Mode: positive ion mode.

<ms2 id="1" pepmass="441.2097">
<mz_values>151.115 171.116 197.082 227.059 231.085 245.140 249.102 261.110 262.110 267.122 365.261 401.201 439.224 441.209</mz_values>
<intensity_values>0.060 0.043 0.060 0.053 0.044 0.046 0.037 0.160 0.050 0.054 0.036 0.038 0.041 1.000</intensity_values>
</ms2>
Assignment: Ion formula probably C20H34NaO9+. Another ion of the same compound would help confirm this. RT = 4.2 min

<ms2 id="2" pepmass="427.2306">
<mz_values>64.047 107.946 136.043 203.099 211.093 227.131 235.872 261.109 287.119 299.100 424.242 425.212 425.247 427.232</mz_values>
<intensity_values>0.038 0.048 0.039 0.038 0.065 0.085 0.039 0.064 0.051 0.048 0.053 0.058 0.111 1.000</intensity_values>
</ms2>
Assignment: Ion formula probably C20H36NaO8+. Another ion of the same compound would help confirm this. RT = 4.2 min

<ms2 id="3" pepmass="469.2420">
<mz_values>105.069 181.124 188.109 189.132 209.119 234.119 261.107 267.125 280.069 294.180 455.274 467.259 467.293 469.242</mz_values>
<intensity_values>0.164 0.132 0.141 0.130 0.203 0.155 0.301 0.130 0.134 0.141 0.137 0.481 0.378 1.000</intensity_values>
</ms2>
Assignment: No confident match or formula. RT = 4.3 min

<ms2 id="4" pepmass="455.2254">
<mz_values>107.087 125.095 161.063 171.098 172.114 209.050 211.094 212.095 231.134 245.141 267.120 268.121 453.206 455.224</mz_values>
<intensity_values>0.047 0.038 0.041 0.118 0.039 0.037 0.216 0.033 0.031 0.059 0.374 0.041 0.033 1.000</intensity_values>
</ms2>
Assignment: Fragments: 267.120 C12H20NaO5+, 211.094 C9H16NaO4+, 171.098 C7H16NaO3+, 125.095 C6H14NaO+. Ion formula probably C21H36NaO9+. (p = 0.63). RT = 4.4 min

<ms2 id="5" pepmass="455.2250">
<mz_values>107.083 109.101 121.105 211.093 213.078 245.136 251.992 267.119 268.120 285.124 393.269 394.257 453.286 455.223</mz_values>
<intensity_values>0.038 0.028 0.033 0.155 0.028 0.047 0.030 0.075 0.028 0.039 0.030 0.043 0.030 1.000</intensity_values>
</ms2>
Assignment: Main product ions: 267.119 C12H20NaO5+, 245.136 C10H22NaO5+, 211.093 C9H16NaO4+, 109.101 C8H13+. Ion formula probably C21H36NaO9+. RT = 4.4 min

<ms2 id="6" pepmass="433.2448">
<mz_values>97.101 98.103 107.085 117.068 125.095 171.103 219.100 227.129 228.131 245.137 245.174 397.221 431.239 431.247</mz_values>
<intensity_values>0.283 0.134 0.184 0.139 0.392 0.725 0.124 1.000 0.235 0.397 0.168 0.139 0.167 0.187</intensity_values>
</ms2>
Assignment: Low-mass fragments fit 107.085 C8H11+, 97.101 C7H13+. RT = 4.4 min

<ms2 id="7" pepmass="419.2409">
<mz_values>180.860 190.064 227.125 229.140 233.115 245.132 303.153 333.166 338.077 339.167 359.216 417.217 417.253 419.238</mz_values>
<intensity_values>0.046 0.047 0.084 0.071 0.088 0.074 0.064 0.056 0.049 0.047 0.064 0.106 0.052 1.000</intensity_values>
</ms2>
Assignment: Ion formula probably C22H36NaO6+. RT = 4.7 min

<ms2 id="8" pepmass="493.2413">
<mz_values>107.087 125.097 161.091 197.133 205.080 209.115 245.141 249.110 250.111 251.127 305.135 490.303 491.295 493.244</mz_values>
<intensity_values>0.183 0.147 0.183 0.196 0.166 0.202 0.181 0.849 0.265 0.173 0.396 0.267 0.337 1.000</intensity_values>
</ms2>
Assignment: Low-mass fragments fit 161.091 C6H13N2O3+, 125.097 C8H13O+. RT = 4.7 min

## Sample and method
Organism listed for the study: Homo sapiens
Instrument: maXis
Preparation in this study: Swabs of laptop surface extracted and analysed by LC-MS/MS on a Bruker maXis instrument.
Study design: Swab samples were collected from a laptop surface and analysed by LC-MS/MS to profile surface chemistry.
Material: laptop surface swab
Setting: laptop surface
Dataset: laptop v3
